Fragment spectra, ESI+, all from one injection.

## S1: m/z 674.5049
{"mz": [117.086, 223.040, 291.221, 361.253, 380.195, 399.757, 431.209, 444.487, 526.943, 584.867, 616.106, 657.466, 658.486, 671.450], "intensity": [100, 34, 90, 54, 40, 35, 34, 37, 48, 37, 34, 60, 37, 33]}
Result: Composition C33H72NO12+; not identified further. Another ion of the same compound would help confirm this. Some main peaks are unassigned, so the spectrum may be mixed. RT 6.4 min.

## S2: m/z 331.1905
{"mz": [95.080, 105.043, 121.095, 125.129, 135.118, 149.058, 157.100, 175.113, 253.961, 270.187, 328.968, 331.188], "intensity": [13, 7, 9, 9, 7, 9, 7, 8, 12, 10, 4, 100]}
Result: Ion formula probably C18H28NaO4+. Another ion of the same compound would help confirm this. RT 6.5 min.

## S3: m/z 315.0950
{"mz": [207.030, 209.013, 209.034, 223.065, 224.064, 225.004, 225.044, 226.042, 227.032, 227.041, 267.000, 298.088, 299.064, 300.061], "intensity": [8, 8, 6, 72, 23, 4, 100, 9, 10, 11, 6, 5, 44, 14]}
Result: Likely siloxane background ion. RT 6.6 min.

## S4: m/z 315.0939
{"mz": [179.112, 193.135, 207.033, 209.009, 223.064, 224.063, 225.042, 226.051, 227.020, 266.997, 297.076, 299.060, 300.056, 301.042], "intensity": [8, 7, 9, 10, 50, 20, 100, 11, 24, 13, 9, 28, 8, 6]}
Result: Likely siloxane background ion. A better scan would help confirm this. RT 6.6 min.

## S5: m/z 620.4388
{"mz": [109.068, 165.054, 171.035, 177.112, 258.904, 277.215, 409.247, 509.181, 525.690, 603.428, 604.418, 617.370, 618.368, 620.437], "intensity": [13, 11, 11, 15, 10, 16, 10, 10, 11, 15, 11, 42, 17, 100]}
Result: Composition C32H62NO10+; not identified further. A better scan would help confirm this. RT 6.7 min.

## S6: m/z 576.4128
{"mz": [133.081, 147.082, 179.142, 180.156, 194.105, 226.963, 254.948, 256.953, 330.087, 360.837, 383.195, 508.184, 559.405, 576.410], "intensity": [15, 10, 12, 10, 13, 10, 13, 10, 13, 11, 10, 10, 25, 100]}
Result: Ion formula probably C30H58NO9+. A better scan would help confirm this. RT 6.8 min.

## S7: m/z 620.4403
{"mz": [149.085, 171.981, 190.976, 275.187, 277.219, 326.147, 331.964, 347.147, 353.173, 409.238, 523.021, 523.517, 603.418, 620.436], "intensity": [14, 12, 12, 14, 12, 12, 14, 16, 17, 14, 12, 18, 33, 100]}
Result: Composition C32H62NO10+; not identified further. A better scan would help confirm this. RT 6.8 min.

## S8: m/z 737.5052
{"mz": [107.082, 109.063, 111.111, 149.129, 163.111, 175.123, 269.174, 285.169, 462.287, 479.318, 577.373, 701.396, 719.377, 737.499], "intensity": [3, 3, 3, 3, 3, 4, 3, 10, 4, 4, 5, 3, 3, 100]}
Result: Ion formula probably C36H74NaO13+. Another ion of the same compound would help confirm this. RT 6.8 min.

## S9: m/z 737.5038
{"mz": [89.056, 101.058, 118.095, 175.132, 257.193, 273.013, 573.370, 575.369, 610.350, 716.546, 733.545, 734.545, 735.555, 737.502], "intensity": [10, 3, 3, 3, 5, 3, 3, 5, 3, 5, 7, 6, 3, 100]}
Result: Ion formula probably C36H74NaO13+. Another ion of the same compound would help confirm this. RT 6.8 min.

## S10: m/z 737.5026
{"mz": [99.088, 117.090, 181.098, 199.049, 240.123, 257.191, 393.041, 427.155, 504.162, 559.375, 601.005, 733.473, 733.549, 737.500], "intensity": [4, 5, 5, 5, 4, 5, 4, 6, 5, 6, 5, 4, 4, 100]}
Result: Ion formula probably C36H74NaO13+. Another ion of the same compound would help confirm this. RT 6.8 min.

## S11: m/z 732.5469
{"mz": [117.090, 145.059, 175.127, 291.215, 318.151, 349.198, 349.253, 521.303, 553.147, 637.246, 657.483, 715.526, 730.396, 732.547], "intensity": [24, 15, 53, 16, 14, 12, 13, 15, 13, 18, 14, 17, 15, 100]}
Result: Ion formula probably C36H78NO13+. Another ion of the same compound would help confirm this. RT 6.8 min.

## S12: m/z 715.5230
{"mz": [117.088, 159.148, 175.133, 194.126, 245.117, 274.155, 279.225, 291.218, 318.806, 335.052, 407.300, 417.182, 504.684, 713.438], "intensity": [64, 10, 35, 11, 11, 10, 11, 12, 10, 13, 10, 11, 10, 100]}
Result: Ion formula probably C36H75O13+. A better scan would help confirm this. Some main peaks are unassigned, so the spectrum may be mixed. RT 6.8 min.

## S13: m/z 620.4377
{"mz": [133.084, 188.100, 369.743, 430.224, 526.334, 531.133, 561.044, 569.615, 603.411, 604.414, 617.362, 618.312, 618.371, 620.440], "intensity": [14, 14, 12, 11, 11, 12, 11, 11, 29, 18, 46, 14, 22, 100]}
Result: Composition C32H62NO10+; not identified further. A better scan would help confirm this. Some main peaks are unassigned, so the spectrum may be mixed. RT 7.0 min.

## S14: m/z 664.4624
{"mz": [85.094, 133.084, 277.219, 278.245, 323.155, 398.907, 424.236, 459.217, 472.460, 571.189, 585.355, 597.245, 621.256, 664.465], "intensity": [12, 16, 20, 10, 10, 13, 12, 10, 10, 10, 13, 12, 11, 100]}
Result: Composition C34H66NO11+; not identified further. A better scan would help confirm this. RT 7.0 min.

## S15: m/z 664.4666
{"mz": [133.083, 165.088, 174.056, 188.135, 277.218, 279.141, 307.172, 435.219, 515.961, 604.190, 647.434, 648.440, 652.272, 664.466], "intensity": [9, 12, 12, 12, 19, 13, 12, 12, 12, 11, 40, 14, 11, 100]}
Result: Ion formula probably C34H66NO11+. A better scan would help confirm this. RT 7.0 min.

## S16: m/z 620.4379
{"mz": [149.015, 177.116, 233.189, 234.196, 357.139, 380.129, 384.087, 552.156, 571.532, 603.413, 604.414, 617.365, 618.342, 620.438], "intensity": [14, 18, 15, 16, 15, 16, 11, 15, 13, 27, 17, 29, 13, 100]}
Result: Ion formula probably C32H62NO10+. A better scan would help confirm this. RT 7.0 min.

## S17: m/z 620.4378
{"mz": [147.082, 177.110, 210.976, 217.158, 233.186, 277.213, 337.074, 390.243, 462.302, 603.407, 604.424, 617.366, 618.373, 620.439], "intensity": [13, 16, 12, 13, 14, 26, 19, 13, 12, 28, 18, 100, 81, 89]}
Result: Ion formula probably C32H62NO10+. A better scan would help confirm this. Some main peaks are unassigned, so the spectrum may be mixed. RT 7.1 min.

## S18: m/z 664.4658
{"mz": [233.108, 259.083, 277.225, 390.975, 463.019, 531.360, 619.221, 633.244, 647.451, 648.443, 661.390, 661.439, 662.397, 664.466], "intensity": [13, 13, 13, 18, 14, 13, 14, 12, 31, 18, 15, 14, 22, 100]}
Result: Composition C34H66NO11+; not identified further. A better scan would help confirm this. RT 7.1 min.

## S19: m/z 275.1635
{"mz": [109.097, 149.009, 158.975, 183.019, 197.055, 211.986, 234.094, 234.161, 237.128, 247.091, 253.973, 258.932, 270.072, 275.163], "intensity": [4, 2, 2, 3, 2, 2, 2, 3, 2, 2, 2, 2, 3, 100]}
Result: Ion formula probably C15H24NaO3+. Another ion of the same compound would help confirm this. RT 7.1 min.

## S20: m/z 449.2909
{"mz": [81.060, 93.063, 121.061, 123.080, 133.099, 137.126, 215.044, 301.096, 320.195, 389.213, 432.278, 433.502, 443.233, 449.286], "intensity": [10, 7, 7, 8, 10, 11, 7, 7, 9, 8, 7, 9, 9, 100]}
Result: Ion formula probably C24H42NaO6+. Another ion of the same compound would help confirm this. RT 7.2 min.

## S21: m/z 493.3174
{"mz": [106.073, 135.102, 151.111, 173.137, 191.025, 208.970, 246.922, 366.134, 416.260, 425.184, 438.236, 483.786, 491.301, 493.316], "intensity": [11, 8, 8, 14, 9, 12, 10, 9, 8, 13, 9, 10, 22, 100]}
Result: Ion formula probably C26H46NaO7+. Another ion of the same compound would help confirm this. RT 7.2 min.

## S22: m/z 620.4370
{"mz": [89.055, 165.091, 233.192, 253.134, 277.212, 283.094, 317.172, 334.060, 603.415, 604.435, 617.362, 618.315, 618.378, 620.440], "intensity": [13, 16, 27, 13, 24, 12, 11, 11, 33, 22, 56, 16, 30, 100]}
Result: Ion formula probably C32H62NO10+. RT 7.2 min.

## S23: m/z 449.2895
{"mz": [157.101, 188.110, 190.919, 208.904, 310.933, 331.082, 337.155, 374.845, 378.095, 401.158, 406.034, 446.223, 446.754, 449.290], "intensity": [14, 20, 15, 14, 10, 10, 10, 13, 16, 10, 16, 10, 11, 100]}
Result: Ion formula probably C24H42NaO6+. Another ion of the same compound would help confirm this. RT 7.2 min.

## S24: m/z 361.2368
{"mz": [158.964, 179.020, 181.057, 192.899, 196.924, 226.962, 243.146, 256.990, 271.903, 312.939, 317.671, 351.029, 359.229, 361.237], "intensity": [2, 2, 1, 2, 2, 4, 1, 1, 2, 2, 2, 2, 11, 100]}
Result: Ion formula probably C20H34NaO4+. A better scan would help confirm this. RT 7.2 min.

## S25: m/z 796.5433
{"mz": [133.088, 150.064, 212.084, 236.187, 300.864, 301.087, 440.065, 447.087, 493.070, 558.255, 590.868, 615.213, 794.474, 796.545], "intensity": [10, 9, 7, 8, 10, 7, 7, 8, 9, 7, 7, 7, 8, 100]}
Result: Composition C40H78NO14+; not identified further. A better scan would help confirm this. RT 7.2 min.

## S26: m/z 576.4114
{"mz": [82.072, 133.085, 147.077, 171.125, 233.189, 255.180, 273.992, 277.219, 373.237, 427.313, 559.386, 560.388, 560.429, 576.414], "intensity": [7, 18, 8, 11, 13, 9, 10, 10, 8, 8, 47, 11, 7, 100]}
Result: Composition C30H58NO9+; not identified further. A better scan would help confirm this. RT 7.3 min.

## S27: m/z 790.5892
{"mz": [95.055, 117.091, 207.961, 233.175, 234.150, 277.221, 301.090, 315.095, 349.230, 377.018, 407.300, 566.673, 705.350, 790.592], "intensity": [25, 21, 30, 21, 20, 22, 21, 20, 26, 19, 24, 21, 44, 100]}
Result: Ion formula probably C39H84NO14+. The call may need more than this one scan. Some main peaks are unassigned, so the spectrum may be mixed. RT 7.3 min.

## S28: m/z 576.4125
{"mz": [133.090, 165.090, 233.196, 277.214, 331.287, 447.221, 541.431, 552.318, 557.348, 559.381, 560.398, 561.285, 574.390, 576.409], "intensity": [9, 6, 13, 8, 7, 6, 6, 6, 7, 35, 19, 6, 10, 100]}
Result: Composition C30H58NO9+; not identified further. A better scan would help confirm this. RT 7.3 min.

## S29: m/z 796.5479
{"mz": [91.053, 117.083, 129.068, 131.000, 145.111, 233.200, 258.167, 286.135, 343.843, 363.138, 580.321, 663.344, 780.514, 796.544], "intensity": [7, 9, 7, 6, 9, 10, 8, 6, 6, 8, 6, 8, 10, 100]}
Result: Ion formula probably C40H78NO14+. A better scan would help confirm this. RT 7.3 min.

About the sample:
Sample origin: Citrus sinensis
Mass spectrometer: maXis 4G
Study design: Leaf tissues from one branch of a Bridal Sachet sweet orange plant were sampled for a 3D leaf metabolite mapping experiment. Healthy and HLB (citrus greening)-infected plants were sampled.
Material: leaf
Extract: ethanol (100%)
Project: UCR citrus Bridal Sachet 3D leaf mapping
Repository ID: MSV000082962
